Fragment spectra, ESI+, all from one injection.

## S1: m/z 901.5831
OTHER PEAKS (<25%) at m/z 459.2145 [C29H31O5+] 475.2090 [C29H31O6+] 485.2331 486.2434 [C34H32NO2+] 503.2440 504.2490 515.2440 516.2476 532.2421 549.2488 [C33H33N4O4+] 559.2339 [C34H31N4O4+] 560.2372 564.2685 593.2670 622.2789 624.2901 869.5569 [C55H73N4O5+ (CH4O lost)] 901.5839 [C56H77N4O6+ precursor].
MAIN PEAKS (>25%) at m/z 531.2389 [C33H31N4O3+] 563.2653 [C34H35N4O4+] 591.2601 [C35H35N4O5+] 592.2635 623.2861 [C36H39N4O6+].
Result: Ion C56H77N4O6+, likely [M+H]+ of C56H76N4O6; structure open. RT = 383 s.
Ranked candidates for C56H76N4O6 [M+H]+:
- C=CC1=C(C)C2=NC1=CC1=NC(=CC3=C(C)C4=C(O)C(OC)(C(=O)OC)C(=C5NC(=C2)C(C)C5CCC(=O)OCC=C(C)CCCC(C)CCCC(C)CCCC(C)C)C4=N3)C(CC)=C1C: 0.19
- something else: 0.81

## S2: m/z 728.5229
OTHER PEAKS (<25%) at m/z 79.0544 [C6H7+] 83.0856 [C6H11+] 91.0543 [C7H7+] 93.0700 [C7H9+] 97.1013 [C7H13+] 105.0698 [C8H9+] 107.0855 [C8H11+] 109.1012 [C8H13+] 112.9997 [CH6O4P+] 119.0857 [C9H11+] 121.1012 [C9H13+] 123.1168 [C9H15+] 133.1013 [C10H13+] 135.1168 [C10H15+] 137.1324 [C10H17+] 147.1170 [C11H15+] 161.1347 169.0260 [C4H10O5P+] 175.1483 [C13H19+] 263.2366 [C18H31O+] 337.2733 [C21H37O3+] 447.3457 [C28H47O4+] 573.4891 [C37H65O4+] 601.5118.
MAIN PEAKS (>25%) at m/z 81.0701 [C6H9+] 95.0856 [C7H11+] 599.5035 [C39H67O4+] 600.5069.
Result: [M+NH4]+ of C40H71O8P; probably CCCCCC=CCC=CCCCCCCCC(=O)OCC(COP(=O)(O)OC)OC(=O)CCCCCCCC=CCC=CCCCCC or a near isomer. RT = 384 s.
Ranked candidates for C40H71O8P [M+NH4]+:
- CCCCCC=CCC=CCCCCCCCC(=O)OCC(COP(=O)(O)OC)OC(=O)CCCCCCCC=CCC=CCCCCC: 0.72
- CCC=CCC=CCC=CCCCCCCCCCC(=O)OC(COC(=O)CCCCCCCC=CCCCCCC)COP(=O)(O)OC: 0.03
- something else: 0.25

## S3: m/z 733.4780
OTHER PEAKS (<25%) at m/z 79.0551 [C6H7+] 81.0701 [C6H9+] 93.0708 [C7H9+] 95.0856 [C7H11+] 107.0867 109.1024 121.1027 123.1183 453.2480 599.5002 600.5068 623.4913.
MAIN PEAKS (>25%) at m/z 134.9818 [CH5NaO4P+] 621.4856 622.4891 733.4813 [C40H71NaO8P+ precursor].
Result: [M+Na]+ of C40H71O8P; a weak lead is CCCCCC=CCC=CCCCCCCCC(=O)OCC(COP(=O)(O)OC)OC(=O)CCCCCCCC=CCC=CCCCCC or something close to it. A better scan would help confirm this. RT = 385 s.
Ranked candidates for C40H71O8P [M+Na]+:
- CCCCCC=CCC=CCCCCCCCC(=O)OCC(COP(=O)(O)OC)OC(=O)CCCCCCCC=CCC=CCCCCC: 0.57
- CCC=CCC=CCC=CCCCCCCCCCC(=O)OC(COC(=O)CCCCCCCC=CCCCCCC)COP(=O)(O)OC: 0.03
- something else: 0.40

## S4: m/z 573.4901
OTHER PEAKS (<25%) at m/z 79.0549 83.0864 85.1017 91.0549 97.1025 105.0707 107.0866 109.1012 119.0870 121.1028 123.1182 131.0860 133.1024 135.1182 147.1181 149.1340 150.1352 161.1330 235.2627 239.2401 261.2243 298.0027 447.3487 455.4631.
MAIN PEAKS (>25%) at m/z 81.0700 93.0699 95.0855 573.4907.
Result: Small ions: 161.1330 C12H17+, 131.0860 C10H11+, 109.1012 C8H13+, 105.0707 C8H9+, 95.0855 C7H11+, 93.0699 C7H9+, 91.0549 C7H7+, 85.1017 C6H13+, 83.0864 C6H11+, 81.0700 C6H9+, 79.0549 C6H7+. RT = 386 s

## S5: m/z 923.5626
OTHER PEAKS (<25%) at m/z 539.2356 [C36H31N2O3+] 613.2507 614.2576 646.2757 923.5663 [C56H76N4NaO6+ precursor].
MAIN PEAKS (>25%) at m/z 537.2261 538.2292 645.2725.
Result: Ion formula probably C56H76N4NaO6+. Another ion of the same compound would help confirm this. RT = 386 s

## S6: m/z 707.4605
OTHER PEAKS (<25%) at m/z 79.0551 [C6H7+] 81.0701 [C6H9+] 85.1021 [C6H13+] 93.0701 [C7H9+] 95.0856 [C7H11+] 107.0867 109.1013 [C8H13+] 121.1023 177.0546 [C10H9O3+] 439.2021 451.2283 495.2657 551.3275 573.4884 574.4915 597.4774 607.3940.
MAIN PEAKS (>25%) at m/z 134.9818 [CH5NaO4P+] 595.4698 596.4733 707.4601 [C38H69NaO8P+ precursor].
Result: Ion formula probably C38H69NaO8P+. A better scan would help confirm this. RT = 388 s.
Ranked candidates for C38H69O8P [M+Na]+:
- CCC=CCC=CCC=CCCCCCCCC(=O)OC(COC(=O)CCCCCCCCCCCCCCC)COP(=O)(O)OC: 0.12
- CCCC=CCC=CCCCCCCCC(=O)OC(COC(=O)CCCCCCCC=CCCCCCCCC)COP(=O)(O)OC: 0.04
- CCC=CCC=CCC=CCCCCCCCCCC(=O)OC(COC(=O)CCCCCCCCCCCCC)COP(=O)(O)OC: 0.04
- something else: 0.80

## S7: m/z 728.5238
OTHER PEAKS (<25%) at m/z 79.0544 [C6H7+] 83.0857 [C6H11+] 91.0542 [C7H7+] 93.0699 [C7H9+] 97.1011 [C7H13+] 105.0699 [C8H9+] 107.0855 [C8H11+] 109.1012 [C8H13+] 113.0012 119.0858 [C9H11+] 121.1012 [C9H13+] 123.1168 [C9H15+] 133.1012 [C10H13+] 135.1168 [C10H15+] 137.1326 [C10H17+] 147.1169 [C11H15+] 149.1328 [C11H17+] 161.1325 [C12H17+] 169.0262 [C4H10O5P+] 195.1018 [C11H15O3+] 263.2361 [C18H31O+] 337.2733 [C21H37O3+] 573.4868 [C37H65O4+] 601.5101.
MAIN PEAKS (>25%) at m/z 81.0700 [C6H9+] 95.0855 [C7H11+] 599.5035 [C39H67O4+] 600.5068.
Result: [M+NH4]+ of C40H71O8P; probably CCCCCC=CCC=CCCCCCCCC(=O)OCC(COP(=O)(O)OC)OC(=O)CCCCCCCC=CCC=CCCCCC or a near isomer. RT = 390 s.
Ranked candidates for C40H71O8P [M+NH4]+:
- CCCCCC=CCC=CCCCCCCCC(=O)OCC(COP(=O)(O)OC)OC(=O)CCCCCCCC=CCC=CCCCCC: 0.72
- CCC=CCC=CCC=CCCCCCCCCCC(=O)OC(COC(=O)CCCCCCCC=CCCCCCC)COP(=O)(O)OC: 0.03
- something else: 0.25

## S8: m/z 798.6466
OTHER PEAKS (<25%) at m/z 81.0701 [C6H9+] 93.0700 [C7H9+] 94.0652 [C6H8N+] 95.0856 [C7H11+] 250.2532 [C17H32N+] 263.2563 280.2630 [C18H34NO+] 600.5718 [C40H74NO2+] 601.5761 [C37H77O5+] 602.5849 [C40H76NO2+] 618.5823 [C40H76NO3+].
MAIN PEAKS (>25%) at m/z 262.2527 [C18H32N+].
Result: A weak lead: HexCer 40:2;O3, C46H87NO9, [M+H]+. RT = 391 s

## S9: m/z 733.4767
OTHER PEAKS (<25%) at m/z 81.0701 [C6H9+] 93.0699 [C7H9+] 95.0855 [C7H11+] 109.1024 453.2357 [C22H39NaO6P+] 599.5037 600.5059 623.4928 733.4791 [C40H71NaO8P+ precursor].
MAIN PEAKS (>25%) at m/z 134.9818 [CH5NaO4P+] 621.4858 622.4884.
Result: [M+Na]+ of C40H71O8P; a weak lead is CCCCCC=CCC=CCCCCCCCC(=O)OCC(COP(=O)(O)OC)OC(=O)CCCCCCCC=CCC=CCCCCC or something close to it. RT = 392 s.
Ranked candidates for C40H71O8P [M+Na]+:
- CCCCCC=CCC=CCCCCCCCC(=O)OCC(COP(=O)(O)OC)OC(=O)CCCCCCCC=CCC=CCCCCC: 0.61
- CCC=CCC=CCC=CCCCCCCCCCC(=O)OC(COC(=O)CCCCCCCC=CCCCCCC)COP(=O)(O)OC: 0.04
- something else: 0.35

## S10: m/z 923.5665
OTHER PEAKS (<25%) at m/z 539.2329 581.2153 [C34H30N4NaO4+] 613.2427 [C35H34N4NaO5+] 614.2466 646.2711 923.5666 [C56H76N4NaO6+ precursor].
MAIN PEAKS (>25%) at m/z 537.2260 538.2294 645.2685.
Result: Ion formula probably C56H76N4NaO6+. Another ion of the same compound would help confirm this. RT = 392 s

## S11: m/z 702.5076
OTHER PEAKS (<25%) at m/z 79.0545 [C6H7+] 81.0700 [C6H9+] 83.0858 [C6H11+] 85.1013 [C6H13+] 93.0700 [C7H9+] 95.0856 [C7H11+] 97.1014 [C7H13+] 107.0855 [C8H11+] 109.1012 [C8H13+] 121.1013 [C9H13+] 123.1167 [C9H15+] 133.1014 [C10H13+] 135.1185 169.0262 [C4H10O5P+] 239.2373 [C16H31O+] 447.3496 [C28H47O4+] 575.4943.
MAIN PEAKS (>25%) at m/z 573.4879 [C37H65O4+] 574.4915.
Result: Ion formula probably C38H73NO8P+. RT = 393 s.
Ranked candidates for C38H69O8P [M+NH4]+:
- CCC=CCC=CCC=CCCCCCCCC(=O)OC(COC(=O)CCCCCCCCCCCCCCC)COP(=O)(O)OC: 0.13
- something else: 0.87

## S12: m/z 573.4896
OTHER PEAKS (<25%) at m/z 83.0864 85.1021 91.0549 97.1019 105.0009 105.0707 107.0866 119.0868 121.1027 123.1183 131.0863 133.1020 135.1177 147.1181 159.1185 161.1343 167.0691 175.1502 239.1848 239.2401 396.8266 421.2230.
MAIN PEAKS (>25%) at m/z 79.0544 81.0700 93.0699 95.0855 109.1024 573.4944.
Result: Small ions: 135.1177 C10H15+, 133.1020 C10H13+, 131.0863 C10H11+, 105.0707 C8H9+, 97.1019 C7H13+, 95.0855 C7H11+, 93.0699 C7H9+, 91.0549 C7H7+, 85.1021 C6H13+, 83.0864 C6H11+, 81.0700 C6H9+, 79.0544 C6H7+. RT = 393 s

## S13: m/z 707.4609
OTHER PEAKS (<25%) at m/z 79.0545 [C6H7+] 81.0701 [C6H9+] 83.0864 [C6H11+] 85.1021 [C6H13+] 93.0700 [C7H9+] 95.0856 [C7H11+] 107.0857 [C8H11+] 109.1012 [C8H13+] 121.1013 [C9H13+] 177.0546 [C10H9O3+] 495.2639 573.4897 [C37H65O4+] 574.4909 594.4706 597.4824 [C37H66NaO4+] 707.4609 [C38H69NaO8P+ precursor].
MAIN PEAKS (>25%) at m/z 134.9818 [CH5NaO4P+] 595.4702 596.4731.
Result: Ion formula probably C38H69NaO8P+. A better scan would help confirm this. RT = 394 s.
Ranked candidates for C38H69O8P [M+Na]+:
- CCC=CCC=CCC=CCCCCCCCC(=O)OC(COC(=O)CCCCCCCCCCCCCCC)COP(=O)(O)OC: 0.11
- CCCC=CCC=CCCCCCCCC(=O)OC(COC(=O)CCCCCCCC=CCCCCCCCC)COP(=O)(O)OC: 0.04
- CCC=CCC=CCC=CCCCCCCCCCC(=O)OC(COC(=O)CCCCCCCCCCCCC)COP(=O)(O)OC: 0.04
- something else: 0.81

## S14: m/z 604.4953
OTHER PEAKS (<25%) at m/z 79.0551 [C6H7+] 81.0700 [C6H9+] 91.0542 [C7H7+] 93.0700 [C7H9+] 95.0856 [C7H11+] 107.0856 [C8H11+] 109.1012 [C8H13+] 111.0803 [C7H11O+] 121.1011 [C9H13+] 131.0870 133.1013 [C10H13+] 135.1170 [C10H15+] 147.1187 149.0965 [C10H13O+] 149.1345 163.1143 166.1329 259.2054 [C18H27O+] 261.2253 278.2193 310.2452 327.1986 447.3488 [C28H47O4+].
MAIN PEAKS (>25%) at m/z 85.1013 [C6H13+] 113.0961 [C7H13O+] 165.1275 [C11H17O+] 277.2157 [C18H29O2+] 309.2418 [C19H33O3+].
Result: Ion C37H66NO5+, likely [M+NH4]+ of C37H62O5; structure open. RT = 395 s

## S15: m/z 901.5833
OTHER PEAKS (<25%) at m/z 459.2155 475.2106 485.2340 486.2424 [C34H32NO2+] 503.2437 504.2486 515.2443 516.2482 541.2227 548.2416 [C35H34NO5+] 549.2485 [C33H33N4O4+] 560.2371 565.2521 593.2662 622.2789 [C36H38N4O6+•] 625.2740 869.5503 901.5837 [C56H77N4O6+ precursor].
MAIN PEAKS (>25%) at m/z 531.2390 [C33H31N4O3+] 532.2422 559.2346 [C34H31N4O4+] 563.2655 [C34H35N4O4+] 564.2684 591.2604 [C35H35N4O5+] 592.2635 623.2866 [C36H39N4O6+] 624.2900.
Result: Ion C56H77N4O6+, likely [M+H]+ of C56H76N4O6; structure open. RT = 395 s.
Ranked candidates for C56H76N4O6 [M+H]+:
- C=CC1=C(C)C2=NC1=CC1=NC(=CC3=C(C)C4=C(O)C(OC)(C(=O)OC)C(=C5NC(=C2)C(C)C5CCC(=O)OCC=C(C)CCCC(C)CCCC(C)CCCC(C)C)C4=N3)C(CC)=C1C: 0.19
- something else: 0.81

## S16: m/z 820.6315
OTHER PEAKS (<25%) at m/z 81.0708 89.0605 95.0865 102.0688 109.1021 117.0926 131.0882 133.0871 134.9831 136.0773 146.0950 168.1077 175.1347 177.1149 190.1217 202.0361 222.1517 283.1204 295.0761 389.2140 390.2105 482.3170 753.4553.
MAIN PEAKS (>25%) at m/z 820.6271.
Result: Ion formula probably C46H87NNaO9+. Another ion of the same compound would help confirm this. RT = 395 s

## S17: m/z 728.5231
OTHER PEAKS (<25%) at m/z 79.0544 [C6H7+] 83.0856 [C6H11+] 91.0542 [C7H7+] 93.0699 [C7H9+] 105.0700 [C8H9+] 107.0855 [C8H11+] 109.1012 [C8H13+] 119.0856 [C9H11+] 121.1012 [C9H13+] 123.1167 [C9H15+] 133.1012 [C10H13+] 135.1185 137.1326 [C10H17+] 147.1169 [C11H15+] 156.9640 161.1327 [C12H17+] 169.0261 [C4H10O5P+] 263.2364 [C18H31O+] 337.2737 [C21H37O3+] 573.4879 [C37H65O4+] 601.5105.
MAIN PEAKS (>25%) at m/z 81.0700 [C6H9+] 95.0855 [C7H11+] 599.5032 [C39H67O4+] 600.5070.
Result: [M+NH4]+ of C40H71O8P; probably CCCCCC=CCC=CCCCCCCCC(=O)OCC(COP(=O)(O)OC)OC(=O)CCCCCCCC=CCC=CCCCCC or a near isomer. RT = 396 s.
Ranked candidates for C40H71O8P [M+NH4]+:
- CCCCCC=CCC=CCCCCCCCC(=O)OCC(COP(=O)(O)OC)OC(=O)CCCCCCCC=CCC=CCCCCC: 0.72
- CCC=CCC=CCC=CCCCCCCCCCC(=O)OC(COC(=O)CCCCCCCC=CCCCCCC)COP(=O)(O)OC: 0.03
- something else: 0.25

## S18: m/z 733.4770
OTHER PEAKS (<25%) at m/z 81.0700 [C6H9+] 93.0701 [C7H9+] 95.0856 [C7H11+] 107.0854 [C8H11+] 109.1013 [C8H13+] 121.1012 [C9H13+] 453.2371 [C22H39NaO6P+] 599.5037 600.5034 620.4732 623.4910 733.4784 [C40H71NaO8P+ precursor].
MAIN PEAKS (>25%) at m/z 134.9818 [CH5NaO4P+] 621.4855 622.4885.
Result: [M+Na]+ of C40H71O8P; a weak lead is CCCCCC=CCC=CCCCCCCCC(=O)OCC(COP(=O)(O)OC)OC(=O)CCCCCCCC=CCC=CCCCCC or something close to it. RT = 398 s.
Ranked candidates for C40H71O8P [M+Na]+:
- CCCCCC=CCC=CCCCCCCCC(=O)OCC(COP(=O)(O)OC)OC(=O)CCCCCCCC=CCC=CCCCCC: 0.61
- CCC=CCC=CCC=CCCCCCCCCCC(=O)OC(COC(=O)CCCCCCCC=CCCCCCC)COP(=O)(O)OC: 0.04
- something else: 0.35

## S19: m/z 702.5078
OTHER PEAKS (<25%) at m/z 79.0552 [C6H7+] 81.0700 [C6H9+] 83.0856 [C6H11+] 85.1012 [C6H13+] 93.0699 [C7H9+] 95.0856 [C7H11+] 97.1012 [C7H13+] 107.0856 [C8H11+] 109.1012 [C8H13+] 119.0856 [C9H11+] 121.1011 [C9H13+] 135.1183 169.0260 [C4H10O5P+] 261.2251 572.4744 575.4960.
MAIN PEAKS (>25%) at m/z 573.4875 [C37H65O4+] 574.4910.
Result: Ion formula probably C38H73NO8P+. RT = 398 s.
Ranked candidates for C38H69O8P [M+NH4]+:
- CCC=CCC=CCC=CCCCCCCCC(=O)OC(COC(=O)CCCCCCCCCCCCCCC)COP(=O)(O)OC: 0.13
- something else: 0.87

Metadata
Sample origin: Zea mays with Bacillus subtilis
Acquired on: Q-Exactive
Preparation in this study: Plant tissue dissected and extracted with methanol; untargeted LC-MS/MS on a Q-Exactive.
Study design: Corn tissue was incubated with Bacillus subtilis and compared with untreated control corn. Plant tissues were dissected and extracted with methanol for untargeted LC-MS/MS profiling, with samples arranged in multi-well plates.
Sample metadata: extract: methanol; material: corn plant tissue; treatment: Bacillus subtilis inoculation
Study: Corn-Bacillus Interaction V
